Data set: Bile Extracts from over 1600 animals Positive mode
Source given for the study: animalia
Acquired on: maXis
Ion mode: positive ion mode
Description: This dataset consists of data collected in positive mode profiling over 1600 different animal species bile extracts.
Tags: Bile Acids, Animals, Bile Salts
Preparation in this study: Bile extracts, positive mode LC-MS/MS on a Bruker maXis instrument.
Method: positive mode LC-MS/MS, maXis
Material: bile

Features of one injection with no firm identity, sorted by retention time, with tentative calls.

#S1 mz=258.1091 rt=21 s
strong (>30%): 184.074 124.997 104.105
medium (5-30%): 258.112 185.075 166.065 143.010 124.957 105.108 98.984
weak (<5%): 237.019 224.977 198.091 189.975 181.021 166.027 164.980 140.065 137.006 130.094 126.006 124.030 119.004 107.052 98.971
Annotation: Composition C8H21NO6P+; not identified further. This scan alone may not settle the call.

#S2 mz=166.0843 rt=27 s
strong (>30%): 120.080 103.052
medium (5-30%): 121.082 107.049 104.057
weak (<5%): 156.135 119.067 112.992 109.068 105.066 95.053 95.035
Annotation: Likely Phenylalanine, NC(Cc1ccccc1)C(=O)O (C9H11NO2, [M+H]+). This scan alone may not settle the call. (p = 0.71).
Peak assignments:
m/z 107.049 C7H7O+ loss of C2H5NO
m/z 120.080 C8H10N+ phenylalanine immonium
Ranked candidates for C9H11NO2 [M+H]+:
Phenylalanine, NC(Cc1ccccc1)C(=O)O, p=0.71
other, p=0.29

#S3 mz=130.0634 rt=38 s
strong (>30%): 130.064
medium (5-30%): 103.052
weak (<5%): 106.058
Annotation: Composition C9H8N+; not identified further. This scan alone may not settle the call.

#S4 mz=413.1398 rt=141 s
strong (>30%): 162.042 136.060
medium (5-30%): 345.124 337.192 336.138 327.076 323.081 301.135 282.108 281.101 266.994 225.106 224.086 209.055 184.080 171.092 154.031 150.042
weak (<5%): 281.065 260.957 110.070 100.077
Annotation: Likely N6-Threonylcarbamoyladenosine, CC(O)C(NC(=O)Nc1ncnc2c1ncn2C1OC(CO)C(O)C1O)C(=O)O (C15H20N6O8, [M+H]+). Likely class: Purine nucleosides. (p = 0.74).
Peak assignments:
m/z 100.077 C5H10NO+
m/z 110.070 C5H8N3+
m/z 136.060 C4H10NO4+
m/z 150.042 C5H4N5O+
m/z 171.092 C11H11N2+
m/z 282.108 C12H16N3O5+ loss of C3H5N3O3
Ranked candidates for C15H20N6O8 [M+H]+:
N6-Threonylcarbamoyladenosine, CC(O)C(NC(=O)Nc1ncnc2c1ncn2C1OC(CO)C(O)C1O)C(=O)O, p=0.74
other, p=0.26

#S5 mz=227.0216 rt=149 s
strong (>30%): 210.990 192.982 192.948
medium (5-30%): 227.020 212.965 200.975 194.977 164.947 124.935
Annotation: Likely inorganic or metal-containing ion. This scan alone may not settle the call. (p = 0.77)

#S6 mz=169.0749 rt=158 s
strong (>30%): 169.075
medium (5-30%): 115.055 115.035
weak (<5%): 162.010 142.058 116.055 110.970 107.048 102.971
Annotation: Composition C11H9N2+; not identified further. This scan alone may not settle the call.

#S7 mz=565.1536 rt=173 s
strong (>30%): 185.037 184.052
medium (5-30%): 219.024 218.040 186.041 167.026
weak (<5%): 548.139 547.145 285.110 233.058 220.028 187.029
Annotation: [M+H]+ of C26H28O14: Isoschaftoside, O=c1cc(-c2ccc(O)cc2)oc2c(C3OC(CO)C(O)C(O)C3O)c(O)c(C3OCC(O)C(O)C3O)c(O)c12, or an isomer much like it. Likely class: Flavonoids. This scan alone may not settle the call. (p = 0.92).
Ranked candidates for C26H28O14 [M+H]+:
Schaftoside, O=c1cc(-c2ccc(O)cc2)oc2c(C3OCC(O)C(O)C3O)c(O)c(C3OC(CO)C(O)C(O)C3O)c(O)c12, p=0.30
Isoschaftoside, O=c1cc(-c2ccc(O)cc2)oc2c(C3OC(CO)C(O)C(O)C3O)c(O)c(C3OCC(O)C(O)C3O)c(O)c12, p=0.26
Apigenin 6-C-glucoside 8-C-arabinoside, O=c1cc(-c2ccc(O)cc2)oc2c(C3OC(CO)C(O)C3O)c(O)c(C3OC(CO)C(O)C(O)C3O)c(O)c12, p=0.05
O=c1cc(-c2ccc(O)cc2)oc2c(C3OC(CO)C(O)C(O)C3O)c(O)c(C3OC(CO)C(O)C3O)c(O)c12, p=0.04
other, p=0.35

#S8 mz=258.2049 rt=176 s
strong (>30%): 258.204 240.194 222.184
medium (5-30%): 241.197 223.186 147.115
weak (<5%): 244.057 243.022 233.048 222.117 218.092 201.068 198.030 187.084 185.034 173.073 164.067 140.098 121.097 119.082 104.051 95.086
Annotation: Likely formula C14H27NO3 ([M+H]+, ion C14H28NO3+). This scan alone may not settle the call. (p = 0.84).
Peak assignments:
m/z 147.115 C11H15+ loss of C3H13NO3
m/z 222.184 C14H24NO+ loss of 2 H2O
m/z 240.194 C14H26NO2+ loss of H2O
m/z 258.204 C14H28NO3+ (precursor)

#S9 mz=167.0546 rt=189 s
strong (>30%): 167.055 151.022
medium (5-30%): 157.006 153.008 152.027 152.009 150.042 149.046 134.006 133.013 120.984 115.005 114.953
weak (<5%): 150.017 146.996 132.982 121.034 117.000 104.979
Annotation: Best ion formula, uncertain: C5H11O6+. This scan alone may not settle the call. (p = 0.74).
Peak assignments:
m/z 133.013 C4H5O5+ loss of CH6O
m/z 151.022 C4H7O6+ loss of CH4
m/z 167.055 C5H11O6+ (precursor)
Ranked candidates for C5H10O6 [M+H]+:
Xylonic acid, O=C(O)C(O)C(O)C(O)CO, p=0.18
other, p=0.82

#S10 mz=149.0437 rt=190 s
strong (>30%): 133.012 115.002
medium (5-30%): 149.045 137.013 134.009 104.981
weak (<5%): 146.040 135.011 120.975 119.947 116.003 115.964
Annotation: Best ion formula, uncertain: C4H6N4NaO+. This scan alone may not settle the call. (p = 0.75)

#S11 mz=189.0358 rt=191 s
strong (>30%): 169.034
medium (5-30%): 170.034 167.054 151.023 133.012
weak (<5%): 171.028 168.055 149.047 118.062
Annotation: Best ion formula, uncertain: C5H10NaO6+. This ion alone may not settle the call. Much of the strong signal is not assigned to this ion.

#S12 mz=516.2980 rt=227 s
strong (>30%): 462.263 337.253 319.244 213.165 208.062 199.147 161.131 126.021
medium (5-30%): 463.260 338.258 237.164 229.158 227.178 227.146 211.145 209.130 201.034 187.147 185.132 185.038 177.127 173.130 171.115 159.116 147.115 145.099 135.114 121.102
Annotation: Tentatively taurohyocholic acid, CC(CCC(=O)NCCS(=O)(=O)O)C1CCC2C3C(O)C(O)C4CC(O)CCC4(C)C3CCC12C (C26H45NO7S, [M+H]+). Likely class: Steroids and steroid derivatives. (p = 0.70).
Peak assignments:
m/z 121.102 C9H13+
m/z 126.021 C2H8NO3S+
m/z 147.115 C11H15+
m/z 159.116 C12H15+
m/z 161.131 C12H17+
m/z 171.115 C13H15+
m/z 177.127 C12H17O+
m/z 185.132 C14H17+
m/z 187.147 C14H19+
m/z 199.147 C15H19+
m/z 209.130 C16H17+
m/z 227.146 C13H23OS+
m/z 227.178 C17H23+
m/z 229.158 C16H21O+
Ranked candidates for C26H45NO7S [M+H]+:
taurohyocholic acid, CC(CCC(=O)NCCS(=O)(=O)O)C1CCC2C3C(O)C(O)C4CC(O)CCC4(C)C3CCC12C, p=0.70
other, p=0.30

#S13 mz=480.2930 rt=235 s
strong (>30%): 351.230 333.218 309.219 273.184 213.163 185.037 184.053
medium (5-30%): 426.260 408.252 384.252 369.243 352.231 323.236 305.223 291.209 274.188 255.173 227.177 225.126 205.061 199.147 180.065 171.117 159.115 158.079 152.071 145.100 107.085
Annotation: Likely formula C26H41NO7 ([M+H]+, ion C26H42NO7+). Likely class: Steroids and steroid derivatives. This scan alone may not settle the call. (p = 0.76).
Peak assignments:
m/z 107.085 C8H11+
m/z 145.100 C11H13+
m/z 152.071 C8H10NO2+
m/z 158.079 C7H12NO3+
m/z 159.115 C12H15+
m/z 171.117 C13H15+
m/z 180.065 C9H10NO3+
m/z 199.147 C15H19+
m/z 213.163 C16H21+
m/z 225.126 C16H17O+
m/z 227.177 C17H23+
m/z 255.173 C18H23O+
m/z 273.184 C18H25O2+
m/z 305.223 C23H29+ loss of C3H13NO7
m/z 323.236 C23H31O+ loss of C3H11NO6
m/z 333.218 C24H29O+ loss of C2H13NO6
m/z 351.230 C24H31O2+ loss of C2H11NO5
m/z 369.243 C24H33O3+ loss of C2H9NO4
m/z 384.252 C24H34NO3+ loss of C2H8O4
m/z 408.252 C26H34NO3+ loss of H8O4

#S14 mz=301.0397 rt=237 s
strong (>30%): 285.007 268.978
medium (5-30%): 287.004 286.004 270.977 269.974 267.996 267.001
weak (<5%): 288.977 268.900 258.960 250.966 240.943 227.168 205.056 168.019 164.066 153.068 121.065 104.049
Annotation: Likely siloxane background ion. (p = 0.95)

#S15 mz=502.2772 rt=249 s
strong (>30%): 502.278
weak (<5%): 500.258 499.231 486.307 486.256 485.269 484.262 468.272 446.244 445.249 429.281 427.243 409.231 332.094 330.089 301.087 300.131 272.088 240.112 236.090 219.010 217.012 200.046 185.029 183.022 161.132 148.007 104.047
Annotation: Best ion formula, uncertain: C25H44NO7S+. This scan alone may not settle the call. (p = 0.64).
Peak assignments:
m/z 148.007 C4H6NO3S+
m/z 161.132 C12H17+
m/z 219.010 C11H7O3S+
m/z 236.090 C12H14NO4+
m/z 429.281 C23H41O7+ loss of C2H3NS
m/z 486.256 C24H40NO7S+ loss of CH4
m/z 502.278 C25H44NO7S+ (precursor)
